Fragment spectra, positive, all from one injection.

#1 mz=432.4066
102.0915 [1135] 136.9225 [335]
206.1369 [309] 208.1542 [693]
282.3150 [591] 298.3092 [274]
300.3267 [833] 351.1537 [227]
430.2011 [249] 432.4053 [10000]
The ion is C25H54NO4+. A better scan would help confirm this. Confidence 0.95. tR 7.7 min.
Chance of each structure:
hexadecyl-bis[2-(2-hydroxyethoxy)ethyl]-methylazanium, CCCCCCCCCCCCCCCC[N+](C)(CCOCCO)CCOCCO as [M]+, p=8%
CCCCCCCCCCCCCCCCN(C)CCOCCOCCOCCO as [M+H]+ (in silico), p=3%
something else, p=89%
Peaks:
m/z 102.0915 C5H12NO+
m/z 206.1369 C9H20NO4+
m/z 208.1542 C9H22NO4+
m/z 282.3150 C19H40N+
m/z 298.3092 C19H40NO+
m/z 300.3267 C19H42NO+
m/z 432.4053 C25H54NO4+ precursor

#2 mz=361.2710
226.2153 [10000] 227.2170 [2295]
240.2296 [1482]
Ion formula probably C18H37N2O5+. Class: Carboxylic acids and derivatives. Confidence 0.57. tR 6.2 min.
Peaks:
m/z 226.2153 C14H28NO+
m/z 240.2296 C15H30NO+

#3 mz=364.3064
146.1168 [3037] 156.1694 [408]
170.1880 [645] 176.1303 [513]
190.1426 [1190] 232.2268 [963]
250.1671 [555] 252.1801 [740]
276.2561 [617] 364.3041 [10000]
Ranked ion formulas (unconfirmed): C19H42NO5+ (74% of fragment height). If C19H42NO5+: fragment formulas: 276.2561 C15H34NO3+, 252.1801 C11H26NO5+, 250.1671 C11H24NO5+, 232.2268 C13H30NO2+, 190.1426 C9H20NO3+, 146.1168 C7H16NO2+. tR 4.4 min.

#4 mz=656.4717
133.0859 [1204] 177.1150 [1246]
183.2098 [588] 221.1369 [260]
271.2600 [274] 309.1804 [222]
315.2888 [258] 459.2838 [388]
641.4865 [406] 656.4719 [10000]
Ranked ion formulas (unconfirmed): C36H66NO9+ (90% of fragment height). tR 8.8 min.

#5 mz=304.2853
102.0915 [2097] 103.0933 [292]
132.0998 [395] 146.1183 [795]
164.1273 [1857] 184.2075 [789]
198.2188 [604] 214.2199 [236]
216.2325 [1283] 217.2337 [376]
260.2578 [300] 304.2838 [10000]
Likely formula C17H38NO3 ([M]+, ion C17H38NO3+). Class: Organonitrogen compounds. Confidence 0.84. tR 5.2 min.
Chance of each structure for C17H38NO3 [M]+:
CCCCCCCCCC[N+](C)(CCO)CCOCCO (in silico), p=15%
something else, p=85%
Peaks:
m/z 102.0915 C5H12NO+
m/z 146.1183 C7H16NO2+
m/z 164.1273 C7H18NO3+
m/z 184.2075 C12H26N+
m/z 216.2325 C13H30NO+ loss of C4H8O2
m/z 260.2578 C15H34NO2+ loss of C2H4O
m/z 304.2838 C17H38NO3+ precursor

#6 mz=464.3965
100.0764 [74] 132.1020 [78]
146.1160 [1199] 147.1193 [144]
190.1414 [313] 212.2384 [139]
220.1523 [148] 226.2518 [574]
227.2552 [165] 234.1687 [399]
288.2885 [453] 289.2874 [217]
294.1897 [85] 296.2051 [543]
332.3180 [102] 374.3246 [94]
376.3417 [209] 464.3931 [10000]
Ranked ion formulas (unconfirmed): C25H54NO6+ (85% of fragment height). If C25H54NO6+: main product ions: 376.3417 C21H46NO4+, 374.3246 C21H44NO4+, 332.3180 C19H42NO3+, 296.2051 C13H30NO6+, 294.1897 C13H28NO6+, 288.2885 C17H38NO2+, 234.1687 C11H24NO4+, 226.2518 C15H32N+, 220.1523 C10H22NO4+, 212.2384 C14H30N+, 190.1414 C9H20NO3+. tR 6.2 min.

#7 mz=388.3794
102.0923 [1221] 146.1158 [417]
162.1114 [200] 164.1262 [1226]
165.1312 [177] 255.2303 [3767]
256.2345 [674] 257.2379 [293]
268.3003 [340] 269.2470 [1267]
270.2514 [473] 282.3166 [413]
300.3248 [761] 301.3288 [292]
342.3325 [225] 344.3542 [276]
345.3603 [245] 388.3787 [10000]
Likely formula C23H50NO3 ([M]+, ion C23H50NO3+). tR 7.7 min.

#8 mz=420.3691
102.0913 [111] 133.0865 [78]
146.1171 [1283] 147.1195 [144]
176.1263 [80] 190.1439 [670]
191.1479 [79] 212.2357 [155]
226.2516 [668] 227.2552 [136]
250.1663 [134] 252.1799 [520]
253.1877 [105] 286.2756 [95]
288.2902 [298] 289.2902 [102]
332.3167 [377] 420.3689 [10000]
Ranked ion formulas (unconfirmed): C23H50NO5+ (82% of fragment height). If C23H50NO5+: fragment formulas: 332.3167 C19H42NO3+, 289.2902 C21H37+, 288.2902 C17H38NO2+, 286.2756 C17H36NO2+, 252.1799 C11H26NO5+, 250.1663 C11H24NO5+, 226.2516 C15H32N+, 212.2357 C14H30N+, 190.1439 C9H20NO3+, 176.1263 C8H18NO3+. tR 6.1 min.

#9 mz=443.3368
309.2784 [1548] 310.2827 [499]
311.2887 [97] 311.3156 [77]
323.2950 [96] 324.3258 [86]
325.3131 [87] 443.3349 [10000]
Ranked ion formulas (unconfirmed): C26H43N4O2+ (92% of fragment height). tR 8.6 min.

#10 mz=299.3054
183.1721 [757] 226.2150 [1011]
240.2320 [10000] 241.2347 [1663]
Likely formula C18H39N2O ([M]+, ion C18H39N2O+). Class: Fatty Acyls. Confidence 0.82. tR 6.0 min.
Chance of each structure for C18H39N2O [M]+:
3-(dodecanoylamino)propyl-trimethylazanium, CCCCCCCCCCCC(=O)NCCC[N+](C)(C)C, p=46%
something else, p=54%
Peaks:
m/z 183.1721 C12H23O+
m/z 226.2150 C14H28NO+ loss of C4H11N
m/z 240.2320 C15H30NO+ loss of C3H9N

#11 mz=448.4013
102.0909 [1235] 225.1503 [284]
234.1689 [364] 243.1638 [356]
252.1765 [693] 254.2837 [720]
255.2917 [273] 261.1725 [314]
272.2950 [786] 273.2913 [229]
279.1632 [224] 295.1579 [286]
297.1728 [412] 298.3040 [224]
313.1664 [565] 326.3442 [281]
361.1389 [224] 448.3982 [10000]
Ranked ion formulas (unconfirmed): C25H54NO5+ (46% of fragment height). tR 7.0 min.

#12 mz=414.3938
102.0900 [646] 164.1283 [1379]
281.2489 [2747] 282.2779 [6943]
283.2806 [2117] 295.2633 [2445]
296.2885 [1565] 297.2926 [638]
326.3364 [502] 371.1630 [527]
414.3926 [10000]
Ion formula probably C25H52NO3+. tR 7.8 min.

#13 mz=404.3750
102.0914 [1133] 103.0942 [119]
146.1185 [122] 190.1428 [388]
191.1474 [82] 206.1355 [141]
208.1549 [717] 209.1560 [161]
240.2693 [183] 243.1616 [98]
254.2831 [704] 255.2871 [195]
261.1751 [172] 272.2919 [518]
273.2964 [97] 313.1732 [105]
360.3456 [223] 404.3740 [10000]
Tentatively bis[2-(2-hydroxyethoxy)ethyl]-methyl-tetradecylazanium, CCCCCCCCCCCCCC[N+](C)(CCOCCO)CCOCCO or a related isomer (C23H50NO4, [M]+). A better scan would help confirm this. Confidence 0.56. tR 6.9 min.
Chance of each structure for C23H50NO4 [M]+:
bis[2-(2-hydroxyethoxy)ethyl]-methyl-tetradecylazanium, CCCCCCCCCCCCCC[N+](C)(CCOCCO)CCOCCO, p=56%
something else, p=44%
Peaks:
m/z 102.0914 C5H12NO+
m/z 146.1185 C7H16NO2+
m/z 190.1428 C9H20NO3+
m/z 208.1549 C9H22NO4+
m/z 240.2693 C16H34N+
m/z 254.2831 C17H36N+
m/z 272.2919 C17H38NO+
m/z 360.3456 C21H46NO3+ loss of C2H4O
m/z 404.3740 C23H50NO4+ precursor

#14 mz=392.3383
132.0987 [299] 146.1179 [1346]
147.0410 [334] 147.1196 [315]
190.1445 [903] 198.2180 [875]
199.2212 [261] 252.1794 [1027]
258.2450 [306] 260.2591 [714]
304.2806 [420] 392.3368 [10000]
Ranked ion formulas (unconfirmed): C21H46NO5+ (54% of fragment height). tR 5.3 min.

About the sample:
Source given for the study: Homo sapiens
Acquired on: maXis
Material: child mattress dust
Health: no asthma
Dataset: Mattress Dust
